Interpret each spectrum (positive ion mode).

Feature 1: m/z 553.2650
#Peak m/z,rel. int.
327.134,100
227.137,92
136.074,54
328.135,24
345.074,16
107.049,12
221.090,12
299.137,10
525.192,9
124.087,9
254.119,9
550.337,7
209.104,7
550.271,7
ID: Ion C29H37N4O7+, likely [M+H]+ of C29H36N4O7; structure open. (p = 0.81). tR 1.8 min.
Peak formulas, by exact mass: 107.049 C7H7O+; 124.087 C6H10N3+; 227.137 C11H19N2O3+; 299.137 C17H19N2O3+; 327.134 C18H19N2O4+

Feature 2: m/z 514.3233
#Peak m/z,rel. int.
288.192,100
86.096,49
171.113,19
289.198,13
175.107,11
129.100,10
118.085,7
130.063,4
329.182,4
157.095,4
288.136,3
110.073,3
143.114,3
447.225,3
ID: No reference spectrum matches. Formula: undetermined. Low-mass fragments fit 118.085 C5H12NO2+, 86.096 C5H12N+. Commonly read as 86.096 (leucine or isoleucine immonium), though other structures fit. tR 2.0 min.

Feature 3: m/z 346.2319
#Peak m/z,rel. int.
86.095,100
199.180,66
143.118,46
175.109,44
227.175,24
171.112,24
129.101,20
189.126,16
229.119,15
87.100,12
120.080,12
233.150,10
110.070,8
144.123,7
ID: Tentative composition C16H32N3O5+. (p = 0.71). tR 1.2 min.
Peak formulas, by exact mass: 86.095 C5H12N+; 110.070 C5H8N3+; 129.101 C6H13N2O+; 143.118 C7H15N2O+; 171.112 C8H15N2O2+ (loss of C8H17NO3); 189.126 C13H17O+ (loss of C3H15N3O4); 199.180 C11H23N2O+ (loss of C5H9NO4); 227.175 C12H23N2O2+ (loss of C4H9NO3); 229.119 C10H17N2O4+ (loss of C6H15NO)

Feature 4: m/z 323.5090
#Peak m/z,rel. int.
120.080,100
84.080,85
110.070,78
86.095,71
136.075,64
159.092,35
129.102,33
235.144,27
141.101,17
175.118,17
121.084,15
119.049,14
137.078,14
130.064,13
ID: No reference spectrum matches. Formula: undetermined. Low-mass fragments fit 110.070 C5H8N3+, 84.080 C5H10N+. Commonly read as 110.070 (histidine immonium), 84.080 (lysine or pipecolate immonium), though other structures fit. tR 2.2 min.

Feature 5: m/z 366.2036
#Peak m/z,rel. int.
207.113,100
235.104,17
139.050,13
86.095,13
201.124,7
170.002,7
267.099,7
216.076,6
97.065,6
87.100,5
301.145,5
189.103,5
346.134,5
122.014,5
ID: Ion C18H28N3O5+, likely [M+H]+ of C18H27N3O5; structure open. A better scan would help confirm this. (p = 0.75). tR 3.6 min.
Peak formulas, by exact mass: 97.065 C6H9O+; 139.050 C6H7N2O2+; 201.124 C9H17N2O3+ (loss of C9H11NO2); 207.113 C11H15N2O2+ (loss of C7H13NO3)

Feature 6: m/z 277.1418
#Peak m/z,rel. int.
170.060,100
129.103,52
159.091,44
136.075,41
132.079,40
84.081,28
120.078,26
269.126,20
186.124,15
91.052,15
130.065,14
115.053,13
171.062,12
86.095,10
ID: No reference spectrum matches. Formula: undetermined. Low-mass fragments fit 159.091 C10H11N2+, 130.065 C9H8N+, 84.081 C5H10N+. Commonly read as 159.091 (tryptophan immonium), 84.081 (lysine or pipecolate immonium), though other structures fit. tR 2.1 min.

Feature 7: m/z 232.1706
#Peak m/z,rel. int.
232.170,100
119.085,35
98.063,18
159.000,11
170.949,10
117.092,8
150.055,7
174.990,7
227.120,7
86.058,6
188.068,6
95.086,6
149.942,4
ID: Ion formula C15H22NO+; adduct and structure open. A better scan would help confirm this. tR 3.7 min.

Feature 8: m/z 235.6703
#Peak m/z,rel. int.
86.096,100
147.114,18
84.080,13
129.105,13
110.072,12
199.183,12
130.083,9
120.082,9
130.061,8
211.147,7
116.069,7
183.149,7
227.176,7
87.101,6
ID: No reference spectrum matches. Formula: undetermined. tR 1.1 min.

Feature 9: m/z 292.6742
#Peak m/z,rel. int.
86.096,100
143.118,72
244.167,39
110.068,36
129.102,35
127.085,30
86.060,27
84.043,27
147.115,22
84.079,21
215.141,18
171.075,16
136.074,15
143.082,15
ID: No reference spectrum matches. Formula: undetermined. Low-mass fragments fit 86.096 C5H12N+, 86.060 C4H8NO+. Commonly read as 86.096 (leucine or isoleucine immonium), though other structures fit. tR 0.7 min.

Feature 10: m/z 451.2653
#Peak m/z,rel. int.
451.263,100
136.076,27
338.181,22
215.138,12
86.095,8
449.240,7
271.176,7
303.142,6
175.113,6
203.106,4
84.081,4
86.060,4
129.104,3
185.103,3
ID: Tentative composition C21H35N6O5+. (p = 0.76). tR 2.1 min.
Peak formulas, by exact mass: 84.081 C5H10N+; 86.060 C4H8NO+; 136.076 C8H10NO+; 185.103 C7H13N4O2+; 203.106 C13H15O2+; 215.138 C10H19N2O3+; 271.176 C12H23N4O3+ (loss of C9H12N2O2); 338.181 C15H24N5O4+ (loss of C6H11NO); 451.263 C21H35N6O5+ (precursor)
Structure candidates for C21H34N6O5 [M+H]+, most likely first: Ile-Tyr-Arg, CCC(C)C(N)C(=O)NC(Cc1ccc(O)cc1)C(=O)NC(CCCN=C(N)N)C(=O)O (6%); Tyr-Arg-Ile, CCC(C)C(NC(=O)C(CCCN=C(N)N)NC(=O)C(N)Cc1ccc(O)cc1)C(=O)O (4%); tyrosylleucylarginine, CC(C)CC(NC(=O)C(N)Cc1ccc(O)cc1)C(=O)NC(CCCN=C(N)N)C(=O)O (4%); Leu-Tyr-Arg, CC(C)CC(N)C(=O)NC(Cc1ccc(O)cc1)C(=O)NC(CCCN=C(N)N)C(=O)O (3%); something else (83%)

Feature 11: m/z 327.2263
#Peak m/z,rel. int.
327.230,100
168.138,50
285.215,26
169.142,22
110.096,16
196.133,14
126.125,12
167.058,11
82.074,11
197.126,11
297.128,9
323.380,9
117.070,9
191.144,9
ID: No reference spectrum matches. Formula: undetermined. Losses from the precursor: C2H2O to 285.215. Low-mass fragments fit 168.138 C10H18NO+, 117.070 C9H9+, 110.096 C7H12N+. tR 3.2 min.

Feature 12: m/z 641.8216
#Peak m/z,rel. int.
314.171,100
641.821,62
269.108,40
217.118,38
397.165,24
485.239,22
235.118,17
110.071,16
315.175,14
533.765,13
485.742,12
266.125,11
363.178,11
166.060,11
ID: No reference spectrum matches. Formula: undetermined. Low-mass fragments fit 110.071 C5H8N3+. Commonly read as 110.071 (histidine immonium), though other structures fit. tR 2.2 min.

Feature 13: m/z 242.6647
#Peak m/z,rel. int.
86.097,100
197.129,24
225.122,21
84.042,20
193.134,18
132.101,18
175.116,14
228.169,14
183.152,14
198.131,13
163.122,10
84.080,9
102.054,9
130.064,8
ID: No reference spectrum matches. Formula: undetermined. tR 1.7 min.

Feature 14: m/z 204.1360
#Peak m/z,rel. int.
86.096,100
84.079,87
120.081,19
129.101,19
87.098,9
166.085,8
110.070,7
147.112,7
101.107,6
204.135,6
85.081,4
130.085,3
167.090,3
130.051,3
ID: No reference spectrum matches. Formula: undetermined. Low-mass fragments fit 101.107 C5H13N2+, 86.096 C5H12N+. Commonly read as 86.096 (leucine or isoleucine immonium), though other structures fit. tR 2.3 min.

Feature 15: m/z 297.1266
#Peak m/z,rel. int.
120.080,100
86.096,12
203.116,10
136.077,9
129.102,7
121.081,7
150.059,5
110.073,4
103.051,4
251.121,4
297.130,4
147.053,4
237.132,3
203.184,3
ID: Likely H-Phe-Met-OH, CSCCC(NC(=O)C(N)Cc1ccccc1)C(=O)O or a close isomer (C14H20N2O3S, [M+H]+). (p = 0.90). tR 2.1 min.
Peak formulas, by exact mass: 86.096 C5H12N+; 129.102 C6H13N2O+ (loss of C8H8O2S); 203.116 C12H15N2O+ (loss of C2H6O2S)
Structure candidates for C14H20N2O3S [M+H]+, most likely first: H-Phe-Met-OH, CSCCC(NC(=O)C(N)Cc1ccccc1)C(=O)O (90%); something else (10%)

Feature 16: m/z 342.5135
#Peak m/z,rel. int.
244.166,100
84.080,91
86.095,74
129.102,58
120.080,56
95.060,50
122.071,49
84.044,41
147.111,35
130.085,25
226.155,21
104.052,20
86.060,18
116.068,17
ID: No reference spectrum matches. Formula: undetermined. Low-mass fragments fit 122.071 C6H8N3+, 95.060 C5H7N2+, 86.095 C5H12N+, 86.060 C4H8NO+, 84.080 C5H10N+, 84.044 C4H6NO+. Commonly read as 86.095 (leucine or isoleucine immonium), 84.080 (lysine or pipecolate immonium), 84.044 (glutamate or glutamine fragment), though other structures fit. tR 2.2 min.

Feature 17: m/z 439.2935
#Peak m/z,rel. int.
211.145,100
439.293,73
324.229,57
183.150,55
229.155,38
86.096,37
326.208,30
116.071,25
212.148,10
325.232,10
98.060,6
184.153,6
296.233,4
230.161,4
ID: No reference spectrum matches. Formula: undetermined. Low-mass fragments fit 116.071 C5H10NO2+, 98.060 C5H8NO+, 86.096 C5H12N+. Commonly read as 86.096 (leucine or isoleucine immonium), though other structures fit. tR 2.6 min.

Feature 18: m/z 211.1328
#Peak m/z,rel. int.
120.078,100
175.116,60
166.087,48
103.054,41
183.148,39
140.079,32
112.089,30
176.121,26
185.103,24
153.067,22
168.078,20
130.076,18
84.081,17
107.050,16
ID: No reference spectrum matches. Formula: undetermined. tR 1.6 min.

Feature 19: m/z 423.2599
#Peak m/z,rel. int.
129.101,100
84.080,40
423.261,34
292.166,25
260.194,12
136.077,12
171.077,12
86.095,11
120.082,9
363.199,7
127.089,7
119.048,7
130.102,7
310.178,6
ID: Ion C21H35N4O5+, likely [M+H]+ of C21H34N4O5; structure open. (p = 0.74). tR 1.9 min.
Peak formulas, by exact mass: 84.080 C5H10N+; 86.095 C5H12N+; 129.101 C6H13N2O+; 292.166 C15H22N3O3+ (loss of C6H13NO2); 423.261 C21H35N4O5+ (precursor)
Structure candidates for C21H34N4O5 [M+H]+, most likely first: Tyr-Lys-Leu, CC(C)CC(NC(=O)C(CCCCN)NC(=O)C(N)Cc1ccc(O)cc1)C(=O)O (14%); Tyr-Lys-Ile, CCC(C)C(NC(=O)C(CCCCN)NC(=O)C(N)Cc1ccc(O)cc1)C(=O)O (12%); Lys-Tyr-Ile, CCC(C)C(NC(=O)C(Cc1ccc(O)cc1)NC(=O)C(N)CCCCN)C(=O)O (9%); Lys-Tyr-Leu, CC(C)CC(NC(=O)C(Cc1ccc(O)cc1)NC(=O)C(N)CCCCN)C(=O)O (7%); something else (58%)

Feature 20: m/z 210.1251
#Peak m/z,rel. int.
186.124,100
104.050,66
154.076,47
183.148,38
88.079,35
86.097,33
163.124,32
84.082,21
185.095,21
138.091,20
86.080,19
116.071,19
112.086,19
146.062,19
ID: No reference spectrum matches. Formula: undetermined. Low-mass fragments fit 138.091 C8H12NO+, 112.086 C5H10N3+, 86.097 C5H12N+. Commonly read as 86.097 (leucine or isoleucine immonium), though other structures fit. tR 1.7 min.

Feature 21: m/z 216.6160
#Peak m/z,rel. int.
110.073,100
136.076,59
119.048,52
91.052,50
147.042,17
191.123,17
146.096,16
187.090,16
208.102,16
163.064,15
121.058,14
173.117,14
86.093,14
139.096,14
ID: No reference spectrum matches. Formula: undetermined. tR 2.0 min.

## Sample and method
MS platform: maXis
Study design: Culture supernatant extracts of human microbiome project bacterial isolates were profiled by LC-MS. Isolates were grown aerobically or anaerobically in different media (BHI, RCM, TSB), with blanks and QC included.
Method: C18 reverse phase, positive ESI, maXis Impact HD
Run type: blank
Project: HMP cultures full set
